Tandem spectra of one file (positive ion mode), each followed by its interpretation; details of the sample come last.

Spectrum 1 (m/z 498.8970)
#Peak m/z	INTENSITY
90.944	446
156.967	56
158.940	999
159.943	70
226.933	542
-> Reads as inorganic or metal-containing ion. Confidence 0.80. Observed at 11.3 min.

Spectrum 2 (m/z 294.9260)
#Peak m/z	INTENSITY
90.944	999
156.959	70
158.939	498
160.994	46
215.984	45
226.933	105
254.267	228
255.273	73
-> Reads as inorganic or metal-containing ion. Confidence 0.80. Observed at 11.3 min.

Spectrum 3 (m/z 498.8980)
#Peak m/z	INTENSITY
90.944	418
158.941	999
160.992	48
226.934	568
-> Reads as inorganic or metal-containing ion. Confidence 0.80. Observed at 11.4 min.

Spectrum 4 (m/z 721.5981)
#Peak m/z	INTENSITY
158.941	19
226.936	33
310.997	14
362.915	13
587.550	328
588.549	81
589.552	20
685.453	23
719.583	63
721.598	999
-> Formula candidates: C44H81O7+, score 0.14. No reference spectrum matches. Observed at 11.4 min.

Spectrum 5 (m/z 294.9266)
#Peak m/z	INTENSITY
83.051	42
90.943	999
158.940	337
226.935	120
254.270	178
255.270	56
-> Reads as inorganic or metal-containing ion. Confidence 0.80. Observed at 11.4 min.

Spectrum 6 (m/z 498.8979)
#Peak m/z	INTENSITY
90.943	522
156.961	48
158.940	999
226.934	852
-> Reads as inorganic or metal-containing ion. Confidence 0.80. Observed at 11.4 min.

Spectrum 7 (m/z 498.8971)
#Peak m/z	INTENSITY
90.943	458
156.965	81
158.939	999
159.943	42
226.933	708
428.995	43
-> Reads as inorganic or metal-containing ion. Confidence 0.80. Observed at 11.4 min.

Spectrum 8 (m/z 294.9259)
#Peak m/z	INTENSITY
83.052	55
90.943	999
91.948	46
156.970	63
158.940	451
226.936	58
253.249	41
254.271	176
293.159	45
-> Reads as inorganic or metal-containing ion. Confidence 0.80. Observed at 11.4 min.

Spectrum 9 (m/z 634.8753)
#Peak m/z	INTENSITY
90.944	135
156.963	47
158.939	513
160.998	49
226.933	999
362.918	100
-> Reads as inorganic or metal-containing ion. Confidence 0.80. Observed at 11.4 min.

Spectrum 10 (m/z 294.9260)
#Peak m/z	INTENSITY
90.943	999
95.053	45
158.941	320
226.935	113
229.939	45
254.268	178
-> Reads as inorganic or metal-containing ion. Confidence 0.80. Observed at 11.5 min.

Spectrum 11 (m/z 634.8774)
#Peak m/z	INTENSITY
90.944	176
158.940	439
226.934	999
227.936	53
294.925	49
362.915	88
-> Reads as inorganic or metal-containing ion. Confidence 0.80. Observed at 11.5 min.

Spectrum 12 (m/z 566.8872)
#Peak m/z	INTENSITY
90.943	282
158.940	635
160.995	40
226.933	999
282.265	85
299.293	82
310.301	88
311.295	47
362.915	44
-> Reads as inorganic or metal-containing ion. Confidence 0.80. Observed at 11.5 min.

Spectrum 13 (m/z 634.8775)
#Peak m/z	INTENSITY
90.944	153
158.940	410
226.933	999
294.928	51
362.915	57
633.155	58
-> Reads as inorganic or metal-containing ion. Confidence 0.80. Observed at 11.5 min.

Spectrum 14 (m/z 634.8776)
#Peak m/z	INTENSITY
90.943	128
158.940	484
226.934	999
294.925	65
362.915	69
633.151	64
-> Reads as inorganic or metal-containing ion. Confidence 0.80. Observed at 11.5 min.

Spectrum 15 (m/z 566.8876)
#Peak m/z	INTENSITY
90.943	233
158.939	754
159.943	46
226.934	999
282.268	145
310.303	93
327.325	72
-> Reads as inorganic or metal-containing ion. Confidence 0.80. Observed at 11.6 min.

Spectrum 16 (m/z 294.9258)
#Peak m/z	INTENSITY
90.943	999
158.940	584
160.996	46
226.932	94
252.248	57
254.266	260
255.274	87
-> Reads as inorganic or metal-containing ion. Confidence 0.80. Observed at 11.6 min.

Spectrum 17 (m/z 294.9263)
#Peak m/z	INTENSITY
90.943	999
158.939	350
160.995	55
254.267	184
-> Reads as inorganic or metal-containing ion. Confidence 0.80. Observed at 11.7 min.

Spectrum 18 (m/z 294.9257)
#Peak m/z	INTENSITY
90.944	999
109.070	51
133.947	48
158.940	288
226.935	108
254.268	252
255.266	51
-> Reads as inorganic or metal-containing ion. Confidence 0.80. Observed at 11.7 min.

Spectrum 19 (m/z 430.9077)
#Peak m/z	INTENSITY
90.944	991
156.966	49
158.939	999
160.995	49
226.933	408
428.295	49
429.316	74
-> Reads as inorganic or metal-containing ion. Confidence 0.80. Observed at 11.8 min.

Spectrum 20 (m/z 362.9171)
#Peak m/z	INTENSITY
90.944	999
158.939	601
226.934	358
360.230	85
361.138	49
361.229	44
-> Reads as inorganic or metal-containing ion. Confidence 0.80. Observed at 11.8 min.

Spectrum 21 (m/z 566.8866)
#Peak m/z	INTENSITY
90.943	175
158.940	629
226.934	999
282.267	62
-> Reads as inorganic or metal-containing ion. Confidence 0.80. Observed at 11.8 min.

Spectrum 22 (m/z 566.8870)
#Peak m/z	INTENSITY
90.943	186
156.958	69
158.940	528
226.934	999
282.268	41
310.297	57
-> Reads as inorganic or metal-containing ion. Confidence 0.80. Observed at 11.8 min.

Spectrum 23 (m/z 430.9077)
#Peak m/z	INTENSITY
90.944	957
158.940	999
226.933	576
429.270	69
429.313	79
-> Reads as inorganic or metal-containing ion. Confidence 0.80. Observed at 11.8 min.

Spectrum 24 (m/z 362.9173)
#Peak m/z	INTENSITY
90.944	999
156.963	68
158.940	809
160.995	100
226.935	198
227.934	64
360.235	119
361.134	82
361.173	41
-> Reads as inorganic or metal-containing ion. Confidence 0.80. Observed at 11.8 min.

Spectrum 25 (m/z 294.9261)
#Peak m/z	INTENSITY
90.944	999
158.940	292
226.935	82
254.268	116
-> Reads as inorganic or metal-containing ion. Confidence 0.80. Observed at 11.8 min.

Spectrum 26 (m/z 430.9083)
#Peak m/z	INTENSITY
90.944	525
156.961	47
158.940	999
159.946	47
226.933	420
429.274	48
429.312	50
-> Reads as inorganic or metal-containing ion. Confidence 0.80. Observed at 11.8 min.

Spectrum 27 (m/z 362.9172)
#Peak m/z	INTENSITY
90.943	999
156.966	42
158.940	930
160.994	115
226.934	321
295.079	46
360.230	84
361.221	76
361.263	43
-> Reads as inorganic or metal-containing ion. Confidence 0.80. Observed at 11.9 min.

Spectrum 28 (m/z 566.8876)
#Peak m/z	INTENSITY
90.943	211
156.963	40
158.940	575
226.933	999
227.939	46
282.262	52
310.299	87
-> Reads as inorganic or metal-containing ion. Confidence 0.80. Observed at 11.9 min.

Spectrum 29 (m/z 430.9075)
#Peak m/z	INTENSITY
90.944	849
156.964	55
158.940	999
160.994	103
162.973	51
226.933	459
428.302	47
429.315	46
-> Reads as inorganic or metal-containing ion. Confidence 0.80. Observed at 11.9 min.

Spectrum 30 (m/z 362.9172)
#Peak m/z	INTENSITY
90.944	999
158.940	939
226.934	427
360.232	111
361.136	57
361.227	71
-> Reads as inorganic or metal-containing ion. Confidence 0.80. Observed at 11.9 min.

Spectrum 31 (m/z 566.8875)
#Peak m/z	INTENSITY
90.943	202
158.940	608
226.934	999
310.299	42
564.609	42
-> Reads as inorganic or metal-containing ion. Confidence 0.80. Observed at 11.9 min.

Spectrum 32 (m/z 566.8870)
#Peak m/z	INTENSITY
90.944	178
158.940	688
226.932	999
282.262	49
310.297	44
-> Reads as inorganic or metal-containing ion. Confidence 0.80. Observed at 11.9 min.

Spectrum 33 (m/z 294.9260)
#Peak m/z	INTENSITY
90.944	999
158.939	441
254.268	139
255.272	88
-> Reads as inorganic or metal-containing ion. Confidence 0.80. Observed at 11.9 min.

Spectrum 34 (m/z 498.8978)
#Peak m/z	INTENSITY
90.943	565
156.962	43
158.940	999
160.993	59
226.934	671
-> Reads as inorganic or metal-containing ion. Confidence 0.80. Observed at 11.9 min.

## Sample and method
Species named by the depositors: Rivulariaceae
Instrument: maXis
Sample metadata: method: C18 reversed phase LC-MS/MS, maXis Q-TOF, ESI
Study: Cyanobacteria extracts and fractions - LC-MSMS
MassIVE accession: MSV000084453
